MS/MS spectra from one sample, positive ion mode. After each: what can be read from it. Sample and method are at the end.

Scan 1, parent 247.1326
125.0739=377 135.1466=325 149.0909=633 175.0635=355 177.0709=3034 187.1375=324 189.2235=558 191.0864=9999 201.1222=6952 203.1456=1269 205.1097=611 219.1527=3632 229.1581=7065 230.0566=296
Best ion formula, uncertain: C15H19O3+. This scan alone may not settle the call. Some main peaks are unassigned, so the spectrum may be mixed. Retention time: 9.4 min.

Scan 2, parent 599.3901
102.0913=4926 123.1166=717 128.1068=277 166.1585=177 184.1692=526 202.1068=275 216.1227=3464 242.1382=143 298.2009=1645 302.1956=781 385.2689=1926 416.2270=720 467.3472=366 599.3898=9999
Small ions: 123.1166 C9H15+, 102.0913 C5H12NO+. Formula candidates: C31H55N2O9+, score 0.47. Retention time: 9.6 min.

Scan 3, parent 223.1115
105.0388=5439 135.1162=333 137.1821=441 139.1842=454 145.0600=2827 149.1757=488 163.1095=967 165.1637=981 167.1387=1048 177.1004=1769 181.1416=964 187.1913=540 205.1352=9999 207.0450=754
Ion formula C16H15O+; adduct and structure open. This scan alone may not settle the call. Some main peaks are unassigned, so the spectrum may be mixed. Retention time: 9.6 min.

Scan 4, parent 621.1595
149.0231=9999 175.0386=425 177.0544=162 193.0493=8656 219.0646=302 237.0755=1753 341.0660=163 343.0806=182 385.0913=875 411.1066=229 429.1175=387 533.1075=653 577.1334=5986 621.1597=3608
Best ion formula, uncertain: C32H29O13+. This ion alone may not settle the call. Retention time: 9.8 min.

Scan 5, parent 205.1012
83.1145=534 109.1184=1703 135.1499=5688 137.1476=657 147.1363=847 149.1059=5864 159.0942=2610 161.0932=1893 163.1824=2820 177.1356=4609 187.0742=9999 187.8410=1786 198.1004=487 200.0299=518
Best ion formula, uncertain: C16H13+. This ion alone may not settle the call. Some main peaks are unassigned, so the spectrum may be mixed. Retention time: 10.2 min.

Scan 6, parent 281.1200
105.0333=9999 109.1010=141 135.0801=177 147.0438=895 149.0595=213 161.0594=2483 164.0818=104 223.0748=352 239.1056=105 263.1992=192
Formula candidates: C15H21O3S+, score 0.80. Retention time: 10.3 min.

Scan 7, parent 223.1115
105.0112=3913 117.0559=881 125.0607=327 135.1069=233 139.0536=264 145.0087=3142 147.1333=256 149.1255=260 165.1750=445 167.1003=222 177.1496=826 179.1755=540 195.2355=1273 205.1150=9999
Ion formula C16H15O+; adduct and structure open. This scan alone may not settle the call. Some main peaks are unassigned, so the spectrum may be mixed. Retention time: 10.6 min.

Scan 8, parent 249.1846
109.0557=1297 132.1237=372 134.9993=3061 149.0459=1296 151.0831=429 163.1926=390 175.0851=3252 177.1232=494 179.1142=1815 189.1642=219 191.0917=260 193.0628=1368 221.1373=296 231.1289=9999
Ion formula C16H25O2+; adduct and structure open. This scan alone may not settle the call. Some main peaks are unassigned, so the spectrum may be mixed. Retention time: 10.7 min.

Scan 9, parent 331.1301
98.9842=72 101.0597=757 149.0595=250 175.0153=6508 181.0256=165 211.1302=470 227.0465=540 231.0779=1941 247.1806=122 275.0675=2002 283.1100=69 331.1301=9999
Mass differences fit C4H8 to 275.0675. Best ion formula, uncertain: C15H24O6P+. Retention time: 10.7 min.
Possible structures for C15H23O6P [M+H]+ (probability): 0.15 CCCCOP(=O)(OCC1(CO)COC1)Oc1ccccc1 (in silico) | 0.85 not listed

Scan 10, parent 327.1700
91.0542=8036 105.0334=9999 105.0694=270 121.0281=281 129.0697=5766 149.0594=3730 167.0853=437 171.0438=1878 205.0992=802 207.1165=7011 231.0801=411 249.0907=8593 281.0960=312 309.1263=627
Best ion formula, uncertain: C19H23N2O3+. This scan alone may not settle the call. Retention time: 10.8 min.

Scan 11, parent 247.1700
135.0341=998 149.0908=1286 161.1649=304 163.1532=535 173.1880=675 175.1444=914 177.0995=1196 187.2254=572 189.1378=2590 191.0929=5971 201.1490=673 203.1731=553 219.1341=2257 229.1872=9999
Ion formula C16H23O2+; adduct and structure open. This scan alone may not settle the call. Some main peaks are unassigned, so the spectrum may be mixed. Retention time: 10.9 min.

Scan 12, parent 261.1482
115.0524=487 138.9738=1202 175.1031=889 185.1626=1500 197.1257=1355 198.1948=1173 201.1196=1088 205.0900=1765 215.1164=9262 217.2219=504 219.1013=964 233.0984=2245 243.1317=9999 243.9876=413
Ion formula C16H21O3+; adduct and structure open. This scan alone may not settle the call. Some main peaks are unassigned, so the spectrum may be mixed. Retention time: 10.9 min.

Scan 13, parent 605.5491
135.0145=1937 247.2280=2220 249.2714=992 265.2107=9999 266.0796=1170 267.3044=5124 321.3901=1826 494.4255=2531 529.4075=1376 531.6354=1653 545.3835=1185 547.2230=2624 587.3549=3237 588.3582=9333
Ion formula C39H73O4+; adduct and structure open. This scan alone may not settle the call. Some main peaks are unassigned, so the spectrum may be mixed. Retention time: 11.0 min.

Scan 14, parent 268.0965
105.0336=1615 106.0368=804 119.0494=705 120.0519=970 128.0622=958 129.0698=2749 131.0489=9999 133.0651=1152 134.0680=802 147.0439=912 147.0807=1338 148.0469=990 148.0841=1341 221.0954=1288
Best ion formula, uncertain: C16H14NO3+. Retention time: 11.0 min.

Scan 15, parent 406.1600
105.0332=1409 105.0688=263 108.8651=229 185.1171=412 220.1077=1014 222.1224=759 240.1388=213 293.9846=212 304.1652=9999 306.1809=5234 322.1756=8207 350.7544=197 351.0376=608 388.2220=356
Formula candidates: C19H24N3O7+, score 0.72. The first would be C19H23N3O7 as [M+H]+. Retention time: 11.1 min.

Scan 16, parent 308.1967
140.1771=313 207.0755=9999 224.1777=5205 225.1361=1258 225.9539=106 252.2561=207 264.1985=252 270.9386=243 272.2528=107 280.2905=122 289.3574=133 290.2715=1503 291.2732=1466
Likely formula C16H25N3O3 ([M+H]+, ion C16H26N3O3+). This scan alone may not settle the call. Retention time: 11.2 min.

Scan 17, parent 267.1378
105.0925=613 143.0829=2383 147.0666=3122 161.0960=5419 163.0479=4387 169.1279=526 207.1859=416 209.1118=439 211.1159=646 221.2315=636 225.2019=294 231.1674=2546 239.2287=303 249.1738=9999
Ion formula C18H19O2+; adduct and structure open. This scan alone may not settle the call. Some main peaks are unassigned, so the spectrum may be mixed. Retention time: 11.4 min.

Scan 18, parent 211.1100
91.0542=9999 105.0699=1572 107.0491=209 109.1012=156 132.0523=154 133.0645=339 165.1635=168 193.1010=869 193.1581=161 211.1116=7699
Small ions: 105.0699 C8H9+, 91.0542 C7H7+. Formula candidates: C8H20O4P+, score 0.48. Retention time: 11.4 min.

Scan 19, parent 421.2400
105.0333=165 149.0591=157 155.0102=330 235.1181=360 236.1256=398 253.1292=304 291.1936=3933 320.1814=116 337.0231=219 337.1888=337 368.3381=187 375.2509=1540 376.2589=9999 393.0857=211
Formula candidates: C24H37O4S+, score 0.16. Retention time: 11.5 min.

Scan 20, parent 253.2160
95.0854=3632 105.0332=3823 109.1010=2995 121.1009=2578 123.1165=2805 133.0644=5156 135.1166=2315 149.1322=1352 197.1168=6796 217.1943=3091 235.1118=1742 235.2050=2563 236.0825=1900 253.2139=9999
Mass differences fit H2O to 235.2050, 2 H2O to 217.1943. Small ions: 149.1322 C11H17+, 135.1166 C10H15+, 123.1165 C9H15+, 121.1009 C9H13+, 109.1010 C8H13+, 95.0854 C7H11+. Retention time: 11.5 min.

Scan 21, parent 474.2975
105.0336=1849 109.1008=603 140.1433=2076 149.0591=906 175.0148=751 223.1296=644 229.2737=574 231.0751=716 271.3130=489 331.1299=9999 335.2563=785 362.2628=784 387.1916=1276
Small ions: 140.1433 C9H18N+, 109.1008 C8H13+. Retention time: 11.6 min.

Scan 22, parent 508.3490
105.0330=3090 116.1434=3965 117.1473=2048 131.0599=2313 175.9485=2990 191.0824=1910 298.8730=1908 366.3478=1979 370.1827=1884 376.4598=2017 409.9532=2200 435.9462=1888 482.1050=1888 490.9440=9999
Small ions: 131.0599 C8H7N2+, 116.1434 C7H18N+. Retention time: 11.6 min.

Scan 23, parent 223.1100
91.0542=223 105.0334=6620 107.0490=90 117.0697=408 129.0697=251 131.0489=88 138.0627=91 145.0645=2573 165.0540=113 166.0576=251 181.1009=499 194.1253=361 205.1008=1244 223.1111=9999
Likely formula C16H14O ([M+H]+, ion C16H15O+). Retention time: 11.7 min.
Possible structures for C16H14O [M+H]+ (probability): 0.07 Dypnone, CC(=CC(=O)c1ccccc1)c1ccccc1 | 0.07 3-(4-methylphenyl)-1-phenylprop-2-en-1-one, Cc1ccc(C=CC(=O)c2ccccc2)cc1 | 0.07 3-cyclohepta-1,3,6-trien-1-yl-1-phenylprop-2-en-1-one, O=C(C=CC1=CC=CCC=C1)c1ccccc1 | 0.03 3-cyclohepta-1,4,6-trien-1-yl-1-phenylprop-2-en-1-one, O=C(C=CC1=CCC=CC=C1)c1ccccc1 | 0.76 not listed

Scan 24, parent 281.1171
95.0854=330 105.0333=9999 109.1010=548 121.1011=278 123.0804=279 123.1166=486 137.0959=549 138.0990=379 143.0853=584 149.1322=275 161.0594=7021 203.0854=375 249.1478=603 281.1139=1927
Likely formula C18H16O3 ([M+H]+, ion C18H17O3+). Retention time: 11.8 min.
Possible structures for C18H16O3 [M+H]+ (probability): 0.10 5-(4-methoxyphenyl)-1-phenylpent-4-ene-1,3-dione, COc1ccc(C=CC(=O)CC(=O)c2ccccc2)cc1 | 0.03 2-methyl-1,5-diphenylpentane-1,3,5-trione, CC(C(=O)CC(=O)c1ccccc1)C(=O)c1ccccc1 | 0.87 not listed

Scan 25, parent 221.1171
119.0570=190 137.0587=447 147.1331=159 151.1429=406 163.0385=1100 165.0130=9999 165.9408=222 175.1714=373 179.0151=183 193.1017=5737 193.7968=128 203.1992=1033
Ion formula C13H17O3+; adduct and structure open. This scan alone may not settle the call. Some main peaks are unassigned, so the spectrum may be mixed. Retention time: 11.9 min.

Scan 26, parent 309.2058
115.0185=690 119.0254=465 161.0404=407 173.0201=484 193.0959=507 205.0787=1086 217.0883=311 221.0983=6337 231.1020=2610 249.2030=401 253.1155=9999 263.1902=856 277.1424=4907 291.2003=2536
Ion formula C18H29O4+; adduct and structure open. This scan alone may not settle the call. Some main peaks are unassigned, so the spectrum may be mixed. Retention time: 12.4 min.

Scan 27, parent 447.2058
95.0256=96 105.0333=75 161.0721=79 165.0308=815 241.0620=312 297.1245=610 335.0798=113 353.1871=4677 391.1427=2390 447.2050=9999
Mass differences fit C4H8 to 391.1427. Formula candidates: C21H37O6P2+, score 0.41. Retention time: 12.4 min.

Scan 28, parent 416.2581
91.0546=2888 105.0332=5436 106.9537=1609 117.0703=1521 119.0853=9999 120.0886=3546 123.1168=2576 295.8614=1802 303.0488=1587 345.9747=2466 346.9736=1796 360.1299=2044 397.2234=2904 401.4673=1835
Best ion formula, uncertain: C28H34NO2+. Retention time: 12.4 min.

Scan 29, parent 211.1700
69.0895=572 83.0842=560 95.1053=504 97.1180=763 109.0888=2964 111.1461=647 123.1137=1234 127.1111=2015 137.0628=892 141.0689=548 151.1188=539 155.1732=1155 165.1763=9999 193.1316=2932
Ion formula C13H23O2+; adduct and structure open. This scan alone may not settle the call. Some main peaks are unassigned, so the spectrum may be mixed. Retention time: 12.5 min.

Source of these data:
Source: Homo sapiens
MS platform: LTQ Orbitrap Velos
Study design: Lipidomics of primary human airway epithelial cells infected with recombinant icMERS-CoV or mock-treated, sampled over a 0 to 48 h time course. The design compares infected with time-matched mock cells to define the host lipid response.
Treatment: mock infection
Material: primary human airway epithelial cells
Extract: MPLEx chloroform/methanol, lipid phase
Method: lipidomics, positive mode, LC-MS/MS, LTQ Orbitrap Velos
Time: 48 h
Project: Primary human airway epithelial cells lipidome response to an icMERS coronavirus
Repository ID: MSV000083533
